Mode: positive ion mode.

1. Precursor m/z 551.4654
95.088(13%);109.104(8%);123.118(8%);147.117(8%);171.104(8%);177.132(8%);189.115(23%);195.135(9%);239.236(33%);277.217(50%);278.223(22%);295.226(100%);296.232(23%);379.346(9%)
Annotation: C34H63O5+; most likely C34H62O5 as [M+H]+. No structure assigned. Estimated probability 0.83. RT = 8.4 min.
Peak formulas, by exact mass: 295.226 = C18H31O3+ | 277.217 = C18H29O2+ | 239.236 = C16H31O+ | 147.117 = C11H15+ | 123.118 = C9H15+

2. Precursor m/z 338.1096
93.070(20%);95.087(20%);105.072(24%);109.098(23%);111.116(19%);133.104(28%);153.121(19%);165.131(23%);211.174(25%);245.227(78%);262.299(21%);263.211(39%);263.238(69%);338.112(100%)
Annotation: Fragments with one fitting formula: 111.116 C8H15+, 95.087 C7H11+, 93.070 C7H9+. RT = 7.9 min

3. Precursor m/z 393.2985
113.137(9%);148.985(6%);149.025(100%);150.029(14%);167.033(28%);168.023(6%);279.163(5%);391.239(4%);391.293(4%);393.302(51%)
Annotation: Tentative composition C24H41O4+. A better scan would help confirm this. Much of the strong signal is not assigned to this ion. RT = 8.4 min

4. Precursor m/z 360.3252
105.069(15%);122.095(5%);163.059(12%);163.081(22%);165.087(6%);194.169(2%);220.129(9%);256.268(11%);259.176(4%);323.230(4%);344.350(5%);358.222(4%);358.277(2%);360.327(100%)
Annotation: Composition C24H42NO+; not identified further. A better scan would help confirm this. RT = 8.1 min

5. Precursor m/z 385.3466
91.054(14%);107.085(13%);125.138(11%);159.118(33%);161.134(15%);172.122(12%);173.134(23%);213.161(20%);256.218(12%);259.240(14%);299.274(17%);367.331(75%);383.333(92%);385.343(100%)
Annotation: Tentative composition C27H45O+. RT = 8.0 min

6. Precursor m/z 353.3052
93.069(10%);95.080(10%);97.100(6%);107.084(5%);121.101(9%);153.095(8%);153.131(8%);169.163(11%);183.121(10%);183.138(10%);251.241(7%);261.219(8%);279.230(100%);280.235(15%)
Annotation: Tentative composition C22H41O3+. A better scan would help confirm this. Estimated probability 0.77. RT = 8.1 min.
Peak formulas, by exact mass: 279.230 = C18H31O2+ (C4H10O lost) | 183.138 = C11H19O2+ (C11H22O lost) | 121.101 = C9H13+ | 107.084 = C8H11+ | 97.100 = C7H13+ | 93.069 = C7H9+
Structure candidates for C22H40O3 [M+H]+, most likely first: tert-butyl 9-oxooctadec-10-enoate, CCCCCCCC=CC(=O)CCCCCCCC(=O)OC(C)(C)C, p=10% | other, p=90%

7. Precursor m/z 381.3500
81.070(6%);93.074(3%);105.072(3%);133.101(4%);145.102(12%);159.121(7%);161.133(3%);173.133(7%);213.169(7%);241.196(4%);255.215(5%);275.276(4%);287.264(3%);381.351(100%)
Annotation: Tentative composition C28H45+. RT = 8.2 min

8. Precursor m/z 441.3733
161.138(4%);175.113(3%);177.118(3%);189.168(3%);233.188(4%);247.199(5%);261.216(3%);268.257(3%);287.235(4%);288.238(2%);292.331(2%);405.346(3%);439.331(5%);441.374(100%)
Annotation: Tentative composition C30H49O2+. A better scan would help confirm this. RT = 8.2 min

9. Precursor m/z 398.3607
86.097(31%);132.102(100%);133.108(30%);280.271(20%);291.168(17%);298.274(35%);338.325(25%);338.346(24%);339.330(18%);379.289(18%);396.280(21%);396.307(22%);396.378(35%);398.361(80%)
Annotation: Tentative composition C24H48NO3+. RT = 8.1 min

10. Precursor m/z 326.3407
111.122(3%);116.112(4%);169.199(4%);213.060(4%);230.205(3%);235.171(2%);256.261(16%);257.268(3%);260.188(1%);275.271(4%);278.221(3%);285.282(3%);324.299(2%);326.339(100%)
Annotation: Tentative composition C21H44NO+. RT = 8.3 min

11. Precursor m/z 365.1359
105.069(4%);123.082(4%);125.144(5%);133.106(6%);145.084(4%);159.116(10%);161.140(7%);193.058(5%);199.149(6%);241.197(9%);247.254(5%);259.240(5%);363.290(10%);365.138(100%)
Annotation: Composition C20H22NaO5+; not identified further. Another ion of the same compound would help confirm this. RT = 8.1 min

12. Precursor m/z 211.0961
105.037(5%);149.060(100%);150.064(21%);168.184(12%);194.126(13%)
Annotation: C11H15O4+; most likely C11H14O4 as [M+H]+. No structure assigned. Estimated probability 0.84. RT = 8.2 min.
Peak formulas, by exact mass: 149.060 = C9H9O2+ (C2H6O2 lost)
Structure candidates for C11H14O4 [M+H]+, most likely first: 2-(2-Hydroxyethoxy)ethyl benzoate, O=C(OCCOCCO)c1ccccc1, p=47% | other, p=53%

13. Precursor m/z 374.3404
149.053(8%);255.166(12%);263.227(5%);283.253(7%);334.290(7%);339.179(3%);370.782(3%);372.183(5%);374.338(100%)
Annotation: Tentative composition C25H44NO+. A better scan would help confirm this. RT = 8.3 min

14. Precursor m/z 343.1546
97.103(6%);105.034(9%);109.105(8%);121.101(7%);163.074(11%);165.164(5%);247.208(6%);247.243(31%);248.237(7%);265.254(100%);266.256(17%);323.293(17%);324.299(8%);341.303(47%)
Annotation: Composition C20H23O5+; not identified further. A better scan would help confirm this. Much of the strong signal is not assigned to this ion. RT = 8.0 min

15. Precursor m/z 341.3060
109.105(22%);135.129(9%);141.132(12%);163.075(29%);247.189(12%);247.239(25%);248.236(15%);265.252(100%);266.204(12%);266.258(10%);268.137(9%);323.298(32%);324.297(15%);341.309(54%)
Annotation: Tentative composition C21H41O3+. RT = 8.0 min

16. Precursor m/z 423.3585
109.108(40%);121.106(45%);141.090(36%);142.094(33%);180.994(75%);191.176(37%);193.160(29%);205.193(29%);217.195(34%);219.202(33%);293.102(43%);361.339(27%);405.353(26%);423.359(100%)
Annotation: Tentative composition C30H47O+. A better scan would help confirm this. Much of the strong signal is not assigned to this ion. RT = 8.4 min

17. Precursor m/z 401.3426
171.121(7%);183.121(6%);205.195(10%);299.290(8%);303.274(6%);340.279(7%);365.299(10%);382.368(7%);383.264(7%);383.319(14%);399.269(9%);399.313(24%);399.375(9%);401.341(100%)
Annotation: Tentative composition C27H45O2+. A better scan would help confirm this. RT = 8.2 min

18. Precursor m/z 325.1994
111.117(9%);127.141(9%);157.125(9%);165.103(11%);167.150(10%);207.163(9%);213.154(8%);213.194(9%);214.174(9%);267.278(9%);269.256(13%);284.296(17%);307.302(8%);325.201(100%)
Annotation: Tentative composition C18H29O5+. This spectrum alone may not be enough to confirm it. RT = 8.4 min

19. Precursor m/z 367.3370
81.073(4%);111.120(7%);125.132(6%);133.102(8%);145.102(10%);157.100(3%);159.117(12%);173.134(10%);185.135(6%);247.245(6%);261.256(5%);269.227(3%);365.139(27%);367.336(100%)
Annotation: Tentative composition C27H43+. A better scan would help confirm this. Estimated probability 0.83. RT = 8.0 min.
Peak formulas, by exact mass: 367.336 = C27H43+ (precursor) | 269.227 = C20H29+ (C7H14 lost) | 261.256 = C19H33+ (C8H10 lost) | 185.135 = C14H17+ (C13H26 lost) | 173.134 = C13H17+ (C14H26 lost) | 159.117 = C12H15+ | 157.100 = C12H13+ | 145.102 = C11H13+ | 133.102 = C10H13+ | 125.132 = C9H17+
Structure candidates for C27H46O2 [M+H-2H2O]+, most likely first: 22R-hydroxycholesterol (LMST01010086), CC(C)CCC(O)C(C)C1CCC2C3CC=C4CC(O)CCC4(C)C3CCC12C, p=7% | cholest-5-ene-3beta,24-diol, CC(C)C(O)CCC(C)C1CCC2C3CC=C4CC(O)CCC4(C)C3CCC12C, p=4% | 25-Hydroxycholesterol, CC(CCCC(C)(C)O)C1CCC2C3CC=C4CC(O)CCC4(C)C3CCC12C, p=3% | 4beta-hydroxy-cholesterol (LMST01010014), CC(C)CCCC(C)C1CCC2C3CC=C4C(O)C(O)CCC4(C)C3CCC12C, p=3% | other, p=83%

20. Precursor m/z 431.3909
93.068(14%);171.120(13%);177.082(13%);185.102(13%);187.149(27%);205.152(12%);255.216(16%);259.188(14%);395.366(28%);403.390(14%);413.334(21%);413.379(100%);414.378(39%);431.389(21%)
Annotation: Tentative composition C29H51O2+. A better scan would help confirm this. RT = 7.9 min

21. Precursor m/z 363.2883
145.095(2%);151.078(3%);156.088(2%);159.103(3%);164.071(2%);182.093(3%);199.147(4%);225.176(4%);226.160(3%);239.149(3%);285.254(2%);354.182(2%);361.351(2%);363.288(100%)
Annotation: Tentative composition C21H40NaO3+. Another ion of the same compound would help confirm this. RT = 8.0 min

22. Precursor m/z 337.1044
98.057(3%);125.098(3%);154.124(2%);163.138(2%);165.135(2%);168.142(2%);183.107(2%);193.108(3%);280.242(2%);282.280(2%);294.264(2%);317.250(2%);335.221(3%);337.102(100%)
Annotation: Composition C18H18NaO5+; not identified further. Another ion of the same compound would help confirm this. RT = 8.3 min

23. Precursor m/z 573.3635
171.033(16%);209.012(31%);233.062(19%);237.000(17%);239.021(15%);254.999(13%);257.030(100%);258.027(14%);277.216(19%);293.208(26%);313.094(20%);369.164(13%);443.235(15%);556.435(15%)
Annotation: Tentative composition C30H53O10+. A better scan would help confirm this. Estimated probability 0.72. RT = 8.0 min.
Peak formulas, by exact mass: 313.094 = C14H17O8+ | 293.208 = C18H29O3+ | 277.216 = C18H29O2+ | 257.030 = C10H9O8+ | 239.021 = C10H7O7+ | 233.062 = C16H9O2+

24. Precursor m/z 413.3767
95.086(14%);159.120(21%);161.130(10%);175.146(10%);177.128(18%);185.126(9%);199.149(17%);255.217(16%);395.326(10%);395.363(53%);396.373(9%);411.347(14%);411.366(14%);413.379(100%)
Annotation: Composition C29H49O+; not identified further. RT = 8.5 min

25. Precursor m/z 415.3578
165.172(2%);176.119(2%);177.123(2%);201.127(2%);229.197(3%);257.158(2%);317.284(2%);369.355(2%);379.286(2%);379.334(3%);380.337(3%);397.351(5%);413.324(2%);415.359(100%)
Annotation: Tentative composition C28H47O2+. A better scan would help confirm this. RT = 8.4 min

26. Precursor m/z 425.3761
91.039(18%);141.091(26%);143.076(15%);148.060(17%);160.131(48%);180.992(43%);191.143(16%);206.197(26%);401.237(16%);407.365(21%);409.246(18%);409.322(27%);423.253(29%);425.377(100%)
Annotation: Composition C30H49O+; not identified further. A better scan would help confirm this. Much of the strong signal is not assigned to this ion. RT = 8.2 min

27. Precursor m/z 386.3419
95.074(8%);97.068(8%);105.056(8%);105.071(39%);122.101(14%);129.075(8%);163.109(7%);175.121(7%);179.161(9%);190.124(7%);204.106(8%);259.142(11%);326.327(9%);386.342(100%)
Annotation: Composition C26H44NO+; not identified further. A better scan would help confirm this. RT = 8.3 min

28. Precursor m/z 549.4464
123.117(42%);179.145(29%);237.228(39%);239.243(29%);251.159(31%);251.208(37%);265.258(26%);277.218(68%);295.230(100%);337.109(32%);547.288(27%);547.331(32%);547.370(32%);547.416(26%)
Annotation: Not annotated. RT = 8.1 min

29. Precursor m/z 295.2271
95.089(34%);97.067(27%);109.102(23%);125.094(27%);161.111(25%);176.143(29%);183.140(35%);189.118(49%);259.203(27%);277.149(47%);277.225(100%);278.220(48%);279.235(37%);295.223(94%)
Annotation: Fragments with one fitting formula: 109.102 C8H13+, 97.067 C6H9O+. RT = 8.5 min

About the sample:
Species: Homo sapiens
Instrument: maXis
This injection: clinical group: deceased; method: reverse phase C18, positive ESI, maXis II; material: skin swab; treatment: decomposition of donor body outdoors; extract: 80% methanol
Study: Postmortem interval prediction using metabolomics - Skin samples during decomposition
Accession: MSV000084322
